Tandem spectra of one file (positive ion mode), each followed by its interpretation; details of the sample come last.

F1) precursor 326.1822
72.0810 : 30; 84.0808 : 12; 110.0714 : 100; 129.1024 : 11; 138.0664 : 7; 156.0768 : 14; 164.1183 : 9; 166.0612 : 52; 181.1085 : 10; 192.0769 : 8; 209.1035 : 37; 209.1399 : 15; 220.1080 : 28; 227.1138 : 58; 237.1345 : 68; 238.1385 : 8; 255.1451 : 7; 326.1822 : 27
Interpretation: Tentatively CC(NC(=O)C(Cc1cnc[nH]1)NC(=O)C(N)C(C)C)C(=O)O or a related isomer (C14H23N5O4, [M+H]+). Class: Polypeptides. RT = 0.3 min.
Annotated peaks: 72.0810 C4H10N+; 84.0808 C5H10N+; 110.0714 C5H8N3+; 129.1024 C6H13N2O+; 138.0664 C6H8N3O+; 156.0768 C6H10N3O2+; 164.1183 C9H14N3+; 166.0612 C7H8N3O2+; 181.1085 C8H13N4O+; 192.0769 C9H10N3O2+; 209.1035 C9H13N4O2+; 209.1399 C10H17N4O+; 220.1080 C11H14N3O2+; 227.1138 C9H15N4O3+ loss of C5H9NO; 237.1345 C11H17N4O2+ loss of C3H7NO2; 255.1451 C11H19N4O3+ loss of C3H5NO; 326.1822 precursor
Candidates for C14H23N5O4 [M+H]+, with the chance of each: CC(NC(=O)C(Cc1cnc[nH]1)NC(=O)C(N)C(C)C)C(=O)O (65%); none of these (35%)

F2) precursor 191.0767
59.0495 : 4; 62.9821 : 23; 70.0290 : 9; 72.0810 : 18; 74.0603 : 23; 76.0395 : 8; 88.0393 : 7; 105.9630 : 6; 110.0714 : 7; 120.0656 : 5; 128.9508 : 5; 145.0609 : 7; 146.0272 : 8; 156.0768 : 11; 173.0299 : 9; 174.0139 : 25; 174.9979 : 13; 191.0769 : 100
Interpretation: By mass alone: 145.0609 C5H9N2O3+, 120.0656 C4H10NO3+, 88.0393 C3H6NO2+, 76.0395 C2H6NO2+. No formula scored well. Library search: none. RT = 0.3 min

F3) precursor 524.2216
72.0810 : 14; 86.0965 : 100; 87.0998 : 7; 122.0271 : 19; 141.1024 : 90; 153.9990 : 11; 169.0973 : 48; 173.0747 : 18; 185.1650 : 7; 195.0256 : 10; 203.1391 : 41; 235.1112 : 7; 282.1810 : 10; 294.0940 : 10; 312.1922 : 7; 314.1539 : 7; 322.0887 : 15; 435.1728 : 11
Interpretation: By mass alone: 169.0973 C8H13N2O2+, 141.1024 C7H13N2O+, 86.0965 C5H12N+, 72.0810 C4H10N+. Commonly read as 86.0965 (leucine or isoleucine immonium), though other structures fit. No formula scored well. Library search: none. RT = 1.2 min

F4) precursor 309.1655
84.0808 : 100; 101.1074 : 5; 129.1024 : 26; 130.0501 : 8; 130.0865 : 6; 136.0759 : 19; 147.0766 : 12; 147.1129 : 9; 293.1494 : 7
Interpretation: Ion C12H25N2O7+, likely [M+H]+ of C12H24N2O7; structure open. RT = 0.3 min.
Annotated peaks: 84.0808 C5H10N+; 101.1074 C5H13N2+; 129.1024 C6H13N2O+; 130.0501 C5H8NO3+; 130.0865 C6H12NO2+; 136.0759 C8H10NO+; 147.0766 C5H11N2O3+; 147.1129 C6H15N2O2+

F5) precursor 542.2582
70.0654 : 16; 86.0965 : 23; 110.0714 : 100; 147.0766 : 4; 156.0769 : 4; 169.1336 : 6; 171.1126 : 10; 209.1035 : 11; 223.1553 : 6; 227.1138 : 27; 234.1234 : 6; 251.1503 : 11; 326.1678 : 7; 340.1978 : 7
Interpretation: By mass alone: 171.1126 C8H15N2O2+, 169.1336 C9H17N2O+, 110.0714 C5H8N3+, 86.0965 C5H12N+, 70.0654 C4H8N+. Commonly read as 110.0714 (histidine immonium), 86.0965 (leucine or isoleucine immonium), 70.0654 (proline immonium), though other structures fit. Ranked ion formulas (unconfirmed): C25H37N5NaO7+, score 0.12. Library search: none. RT = 0.6 min

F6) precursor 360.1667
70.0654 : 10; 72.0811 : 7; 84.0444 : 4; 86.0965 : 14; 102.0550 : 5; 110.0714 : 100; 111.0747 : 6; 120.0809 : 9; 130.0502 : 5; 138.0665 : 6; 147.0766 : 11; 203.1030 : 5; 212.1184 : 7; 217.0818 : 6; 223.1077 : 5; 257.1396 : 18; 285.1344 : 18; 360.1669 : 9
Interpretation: [M+H]+ of C17H21N5O4; probably NC(Cc1cnc[nH]1)C(=O)NC(Cc1ccccc1)C(=O)NCC(=O)O or a near isomer. Class: Polypeptides. RT = 0.5 min.
Annotated peaks: 70.0654 C4H8N+; 72.0811 C4H10N+; 84.0444 C4H6NO+; 86.0965 C5H12N+; 102.0550 C4H8NO2+; 110.0714 C5H8N3+; 120.0809 C8H10N+; 130.0502 C5H8NO3+; 138.0665 C6H8N3O+; 147.0766 C5H11N2O3+; 203.1030 C8H15N2O4+; 212.1184 C13H14N3+; 223.1077 C11H15N2O3+; 257.1396 C14H17N4O+; 285.1344 C15H17N4O2+ loss of C2H5NO2; 360.1669 precursor
Candidates for C17H21N5O4 [M+H]+, with the chance of each: NC(Cc1cnc[nH]1)C(=O)NC(Cc1ccccc1)C(=O)NCC(=O)O (74%); none of these (26%)

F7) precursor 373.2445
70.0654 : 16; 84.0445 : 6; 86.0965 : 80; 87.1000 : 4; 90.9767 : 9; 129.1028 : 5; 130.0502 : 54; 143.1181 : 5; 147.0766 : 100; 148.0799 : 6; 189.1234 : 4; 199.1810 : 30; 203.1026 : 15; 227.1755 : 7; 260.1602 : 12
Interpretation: Tentatively Ile-Ile-Gln, CCC(C)C(N)C(=O)NC(C(=O)NC(CCC(N)=O)C(=O)O)C(C)CC or a related isomer (C17H32N4O5, [M+H]+). RT = 1.3 min.
Annotated peaks: 70.0654 C4H8N+; 84.0445 C4H6NO+; 86.0965 C5H12N+; 129.1028 C6H13N2O+; 130.0502 C5H8NO3+; 143.1181 C7H15N2O+; 147.0766 C5H11N2O3+; 189.1234 C8H17N2O3+; 199.1810 C11H23N2O+; 203.1026 C8H15N2O4+; 227.1755 C12H23N2O2+; 260.1602 C11H22N3O4+
Candidates for C17H32N4O5 [M+H]+, with the chance of each: Ile-Ile-Gln, CCC(C)C(N)C(=O)NC(C(=O)NC(CCC(N)=O)C(=O)O)C(C)CC (12%); Ile-Leu-Gln, CCC(C)C(N)C(=O)NC(CC(C)C)C(=O)NC(CCC(N)=O)C(=O)O (4%); Leu-Leu-Gln, CC(C)CC(N)C(=O)NC(CC(C)C)C(=O)NC(CCC(N)=O)C(=O)O (3%); none of these (81%)

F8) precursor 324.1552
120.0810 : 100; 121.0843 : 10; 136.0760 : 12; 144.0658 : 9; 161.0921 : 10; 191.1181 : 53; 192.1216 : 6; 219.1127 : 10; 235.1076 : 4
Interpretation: Ion C15H22N3O5+, likely [M+H]+ of C15H21N3O5; structure open. RT = 0.6 min.
Annotated peaks: 120.0810 C8H10N+; 136.0760 C8H10NO+; 144.0658 C6H10NO3+; 161.0921 C6H13N2O3+; 191.1181 C11H15N2O+; 219.1127 C12H15N2O2+; 235.1076 C12H15N2O3+ loss of C3H7NO2
Candidates for C15H21N3O5 [M+H]+, with the chance of each: Ala-Phe-Ser, CC(N)C(=O)NC(Cc1ccccc1)C(=O)NC(CO)C(=O)O (27%); Phe-Ala-Ser, CC(NC(=O)C(N)Cc1ccccc1)C(=O)NC(CO)C(=O)O (5%); none of these (68%)

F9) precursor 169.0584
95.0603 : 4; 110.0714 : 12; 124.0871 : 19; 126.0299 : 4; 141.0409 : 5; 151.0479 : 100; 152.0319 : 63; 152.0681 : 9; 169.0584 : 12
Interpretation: Likely Glutamine, NC(=O)CCC(N)C(=O)O (C5H10N2O3, [M+Na]+). Class: Carboxylic acids and derivatives. RT = 0.3 min.
Annotated peaks: 95.0603 C5H7N2+ loss of H3NaO3; 151.0479 C5H8N2NaO2+ loss of H2O; 152.0319 C5H7NNaO3+ loss of NH3; 169.0584 precursor
Candidates for C5H10N2O3 [M+Na]+, with the chance of each: Glutamine, NC(=O)CCC(N)C(=O)O (79%); none of these (21%)

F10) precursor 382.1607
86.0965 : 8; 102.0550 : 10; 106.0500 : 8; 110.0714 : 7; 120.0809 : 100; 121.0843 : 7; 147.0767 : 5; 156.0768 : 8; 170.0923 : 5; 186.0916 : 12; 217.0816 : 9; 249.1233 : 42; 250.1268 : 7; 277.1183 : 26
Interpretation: [M+H]+ of C17H23N3O7; probably Phe-Glu-Ser, NC(Cc1ccccc1)C(=O)NC(CCC(=O)O)C(=O)NC(CO)C(=O)O or a near isomer. Class: Polypeptides. RT = 0.6 min.
Annotated peaks: 86.0965 C5H12N+; 102.0550 C4H8NO2+; 106.0500 C3H8NO3+; 110.0714 C5H8N3+; 120.0809 C8H10N+; 147.0767 C5H11N2O3+; 156.0768 C6H10N3O2+; 170.0923 C7H12N3O2+; 186.0916 C12H12NO+; 217.0816 C8H13N2O5+; 249.1233 C13H17N2O3+; 277.1183 C14H17N2O4+
Candidates for C17H23N3O7 [M+H]+, with the chance of each: Phe-Glu-Ser, NC(Cc1ccccc1)C(=O)NC(CCC(=O)O)C(=O)NC(CO)C(=O)O (70%); none of these (30%)

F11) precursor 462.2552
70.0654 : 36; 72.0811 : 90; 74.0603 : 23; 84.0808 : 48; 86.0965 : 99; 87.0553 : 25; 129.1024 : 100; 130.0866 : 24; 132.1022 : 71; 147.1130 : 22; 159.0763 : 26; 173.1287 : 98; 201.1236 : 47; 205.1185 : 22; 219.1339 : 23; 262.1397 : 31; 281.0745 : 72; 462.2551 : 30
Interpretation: Ion C19H36N5O8+, likely [M+H]+ of C19H35N5O8; structure open. A better scan would help confirm this. RT = 0.3 min.
Annotated peaks: 70.0654 C4H8N+; 72.0811 C4H10N+; 74.0603 C3H8NO+; 84.0808 C5H10N+; 86.0965 C5H12N+; 87.0553 C3H7N2O+; 129.1024 C6H13N2O+; 130.0866 C6H12NO2+; 132.1022 C6H14NO2+; 147.1130 C6H15N2O2+; 159.0763 C6H11N2O3+; 173.1287 C8H17N2O2+; 201.1236 C9H17N2O3+; 205.1185 C8H17N2O4+; 219.1339 C9H19N2O4+; 262.1397 C10H20N3O5+; 462.2551 precursor
Candidates for C19H35N5O8 [M+H]+, with the chance of each: CC(C)CC(NC(=O)C(N)CO)C(=O)NC(CC(=O)O)C(=O)NC(CCCCN)C(=O)O (in silico) (7%); CCC(C)C(NC(=O)C(N)CO)C(=O)NC(CC(=O)O)C(=O)NC(CCCCN)C(=O)O (in silico) (5%); none of these (88%)

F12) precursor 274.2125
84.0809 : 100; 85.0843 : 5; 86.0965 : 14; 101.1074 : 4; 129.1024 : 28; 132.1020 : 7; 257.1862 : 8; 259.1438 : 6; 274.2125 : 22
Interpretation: Tentatively 6-amino-2-[[(2S)-2-aminoheptanoyl]amino]hexanoic acid, CCCCCC(N)C(=O)NC(CCCCN)C(=O)O or a related isomer (C13H27N3O3, [M+H]+). Class: Carboxylic acids and derivatives. RT = 0.7 min.
Annotated peaks: 84.0809 C5H10N+; 86.0965 C5H12N+; 101.1074 C5H13N2+; 129.1024 C6H13N2O+; 132.1020 C6H14NO2+; 257.1862 C13H25N2O3+ loss of NH3; 274.2125 precursor

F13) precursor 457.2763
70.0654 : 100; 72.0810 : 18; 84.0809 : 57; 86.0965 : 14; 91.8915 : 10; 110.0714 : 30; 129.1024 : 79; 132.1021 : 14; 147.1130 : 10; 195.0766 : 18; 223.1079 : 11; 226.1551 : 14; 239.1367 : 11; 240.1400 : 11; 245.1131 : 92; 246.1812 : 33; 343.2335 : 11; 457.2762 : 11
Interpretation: By mass alone: 147.1130 C6H15N2O2+, 132.1021 C6H14NO2+, 129.1024 C6H13N2O+, 110.0714 C5H8N3+, 86.0965 C5H12N+, 84.0809 C5H10N+, 72.0810 C4H10N+, 70.0654 C4H8N+. Commonly read as 110.0714 (histidine immonium), 84.0809 (lysine or pipecolate immonium), 70.0654 (proline immonium), though other structures fit. No formula scored well. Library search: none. RT = 0.5 min

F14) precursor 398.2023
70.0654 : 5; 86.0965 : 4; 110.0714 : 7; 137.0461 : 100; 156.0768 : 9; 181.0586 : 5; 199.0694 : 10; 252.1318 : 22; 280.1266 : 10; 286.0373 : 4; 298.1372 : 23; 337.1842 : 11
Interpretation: Ion C17H28N5O6+, likely [M+H]+ of C17H27N5O6; structure open. A better scan would help confirm this. RT = 0.4 min.
Annotated peaks: 70.0654 C4H8N+; 86.0965 C5H12N+; 110.0714 C5H8N3+; 137.0461 C5H5N4O+; 156.0768 C6H10N3O2+

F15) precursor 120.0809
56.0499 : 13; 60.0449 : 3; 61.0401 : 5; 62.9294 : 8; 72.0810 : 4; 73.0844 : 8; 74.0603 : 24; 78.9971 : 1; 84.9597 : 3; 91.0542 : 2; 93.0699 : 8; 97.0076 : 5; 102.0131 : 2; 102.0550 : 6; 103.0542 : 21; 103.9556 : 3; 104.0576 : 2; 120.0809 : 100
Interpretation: Composition C8H10N+; not identified further. RT = 0.7 min

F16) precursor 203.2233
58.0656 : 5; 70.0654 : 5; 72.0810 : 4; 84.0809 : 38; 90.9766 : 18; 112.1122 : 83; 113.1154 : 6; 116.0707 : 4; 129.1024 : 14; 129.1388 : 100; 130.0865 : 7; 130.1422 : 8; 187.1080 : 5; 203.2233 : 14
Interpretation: Likely Spermine, NCCCNCCCCNCCCN (C10H26N4, [M+H]+). Class: Organonitrogen compounds. RT = 0.2 min.
Annotated peaks: 58.0656 C3H8N+; 70.0654 C4H8N+; 72.0810 C4H10N+; 84.0809 C5H10N+; 129.1388 C7H17N2+ (piece *CCCCNCCCN); 203.2233 precursor
Candidates for C10H26N4 [M+H]+, with the chance of each: Spermine, NCCCNCCCCNCCCN (83%); none of these (17%)

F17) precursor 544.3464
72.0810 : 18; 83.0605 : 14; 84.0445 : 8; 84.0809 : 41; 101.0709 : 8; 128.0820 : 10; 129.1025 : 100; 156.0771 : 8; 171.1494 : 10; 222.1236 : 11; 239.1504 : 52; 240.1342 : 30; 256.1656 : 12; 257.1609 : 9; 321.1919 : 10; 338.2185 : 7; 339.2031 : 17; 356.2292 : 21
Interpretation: By mass alone: 171.1494 C9H19N2O+, 156.0771 C6H10N3O2+, 129.1025 C6H13N2O+, 128.0820 C5H10N3O+, 101.0709 C4H9N2O+, 84.0809 C5H10N+, 84.0445 C4H6NO+, 83.0605 C4H7N2+, 72.0810 C4H10N+. Commonly read as 84.0809 (lysine or pipecolate immonium), though other structures fit. No formula scored well. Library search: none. RT = 0.5 min

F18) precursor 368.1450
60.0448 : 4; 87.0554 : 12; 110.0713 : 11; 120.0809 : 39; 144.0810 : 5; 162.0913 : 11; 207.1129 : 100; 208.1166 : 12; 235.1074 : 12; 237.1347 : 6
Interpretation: [M+H]+ of C16H21N3O7; probably Ser-Phe-Asp, NC(CO)C(=O)NC(Cc1ccccc1)C(=O)NC(CC(=O)O)C(=O)O or a near isomer. RT = 0.8 min.
Annotated peaks: 60.0448 C2H6NO+; 87.0554 C3H7N2O+; 110.0713 C5H8N3+; 120.0809 C8H10N+; 144.0810 C10H10N+; 162.0913 C10H12NO+; 207.1129 C11H15N2O2+; 235.1074 C12H15N2O3+
Candidates for C16H21N3O7 [M+H]+, with the chance of each: Ser-Phe-Asp, NC(CO)C(=O)NC(Cc1ccccc1)C(=O)NC(CC(=O)O)C(=O)O (71%); Phe-Ser-Asp, NC(Cc1ccccc1)C(=O)NC(CO)C(=O)NC(CC(=O)O)C(=O)O (3%); none of these (26%)

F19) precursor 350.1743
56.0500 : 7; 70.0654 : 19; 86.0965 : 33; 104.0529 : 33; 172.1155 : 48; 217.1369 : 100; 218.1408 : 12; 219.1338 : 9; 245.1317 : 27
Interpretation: Tentatively Met-Leu-Ser, CSCCC(N)C(=O)NC(CC(C)C)C(=O)NC(CO)C(=O)O or a related isomer (C14H27N3O5S, [M+H]+). RT = 0.8 min.
Annotated peaks: 56.0500 C3H6N+; 70.0654 C4H8N+; 86.0965 C5H12N+; 104.0529 C4H10NS+; 172.1155 C9H18NS+; 217.1369 C10H21N2OS+; 219.1338 C9H19N2O4+; 245.1317 C11H21N2O2S+
Candidates for C14H27N3O5S [M+H]+, with the chance of each: Met-Leu-Ser, CSCCC(N)C(=O)NC(CC(C)C)C(=O)NC(CO)C(=O)O (8%); Met-Ile-Ser, CCC(C)C(NC(=O)C(N)CCSC)C(=O)NC(CO)C(=O)O (4%); none of these (88%)

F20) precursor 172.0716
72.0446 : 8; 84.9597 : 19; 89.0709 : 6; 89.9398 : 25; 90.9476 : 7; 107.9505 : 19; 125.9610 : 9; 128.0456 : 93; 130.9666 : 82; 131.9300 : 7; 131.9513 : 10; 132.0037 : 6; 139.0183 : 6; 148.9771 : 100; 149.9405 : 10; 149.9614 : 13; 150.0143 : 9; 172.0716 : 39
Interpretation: Composition C6H10N3O3+; not identified further. Some main peaks are unassigned, so the spectrum may be mixed. RT = 0.1 min

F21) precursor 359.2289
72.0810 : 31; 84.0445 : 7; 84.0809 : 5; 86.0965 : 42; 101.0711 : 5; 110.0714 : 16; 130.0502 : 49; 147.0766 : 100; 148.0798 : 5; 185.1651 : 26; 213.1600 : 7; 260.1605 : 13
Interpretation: Ion C16H31N4O5+, likely [M+H]+ of C16H30N4O5; structure open. Class: Polypeptides. RT = 0.5 min.
Annotated peaks: 72.0810 C4H10N+; 84.0445 C4H6NO+; 84.0809 C5H10N+; 86.0965 C5H12N+; 101.0711 C4H9N2O+; 110.0714 C5H8N3+; 130.0502 C5H8NO3+; 147.0766 C5H11N2O3+; 185.1651 C10H21N2O+; 213.1600 C11H21N2O2+; 260.1605 C11H22N3O4+ loss of C5H9NO
Candidates for C16H30N4O5 [M+H]+, with the chance of each: Val-Leu-Gln, CC(C)CC(NC(=O)C(N)C(C)C)C(=O)NC(CCC(N)=O)C(=O)O (21%); Val-Ile-Gln, CCC(C)C(NC(=O)C(N)C(C)C)C(=O)NC(CCC(N)=O)C(=O)O (12%); none of these (67%)

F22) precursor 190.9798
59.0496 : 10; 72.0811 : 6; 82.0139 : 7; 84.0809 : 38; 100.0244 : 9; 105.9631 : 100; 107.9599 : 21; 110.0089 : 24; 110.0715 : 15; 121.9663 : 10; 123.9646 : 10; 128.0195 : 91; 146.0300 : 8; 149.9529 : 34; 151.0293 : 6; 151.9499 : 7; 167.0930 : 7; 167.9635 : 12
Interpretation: No formula scored well. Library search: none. RT = 0.2 min

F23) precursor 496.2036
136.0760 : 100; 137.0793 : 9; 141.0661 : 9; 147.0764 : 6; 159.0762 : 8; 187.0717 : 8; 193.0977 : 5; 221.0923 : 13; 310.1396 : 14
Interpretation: Ion C21H30N5O9+, likely [M+H]+ of C21H29N5O9; structure open. Class: Polypeptides. RT = 0.7 min.
Annotated peaks: 136.0760 C8H10NO+; 141.0661 C6H9N2O2+; 147.0764 C5H11N2O3+; 159.0762 C6H11N2O3+; 187.0717 C7H11N2O4+; 193.0977 C10H13N2O2+; 221.0923 C11H13N2O3+; 310.1396 C14H20N3O5+

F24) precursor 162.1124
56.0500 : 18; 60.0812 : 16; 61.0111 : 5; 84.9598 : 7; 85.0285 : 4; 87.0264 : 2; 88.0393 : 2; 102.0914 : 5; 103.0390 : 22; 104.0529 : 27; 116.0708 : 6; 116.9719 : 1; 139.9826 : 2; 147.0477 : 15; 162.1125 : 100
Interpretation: Composition C7H16NO3+; not identified further. RT = 0.5 min.
Annotated peaks: 56.0500 C3H6N+; 60.0812 C3H10N+; 85.0285 C4H5O2+ loss of C3H11NO; 88.0393 C3H6NO2+ loss of C4H10O; 102.0914 C5H12NO+ loss of C2H4O2; 103.0390 C4H7O3+ loss of C3H9N; 116.0708 C5H10NO2+ loss of C2H6O; 162.1125 precursor

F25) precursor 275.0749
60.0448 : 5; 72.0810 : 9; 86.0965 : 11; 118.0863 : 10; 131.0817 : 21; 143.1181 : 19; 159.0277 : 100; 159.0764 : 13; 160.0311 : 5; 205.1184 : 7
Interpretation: Ion C10H12N4NaO4+, likely [M+Na]+ of C10H12N4O4; structure open. A better scan would help confirm this. RT = 0.4 min.
Annotated peaks: 60.0448 C2H6NO+; 72.0810 C4H10N+; 159.0277 C5H4N4NaO+; 159.0764 C6H11N2O3+
Candidates for C10H12N4O4 [M+Na]+, with the chance of each: Deoxyinosine, O=c1[nH]cnc2c1ncn2C1CC(O)C(CO)O1 (23%); none of these (77%)

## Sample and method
Organism: Homo sapiens
Mass spectrometer: Q Exactive
Preparation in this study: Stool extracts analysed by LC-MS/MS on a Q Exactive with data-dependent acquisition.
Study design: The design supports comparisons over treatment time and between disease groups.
Sample metadata: material: feces; clinical group: Crohn's disease; time: week 0
Data set: Untargeted Metabolomics Samples UCSD
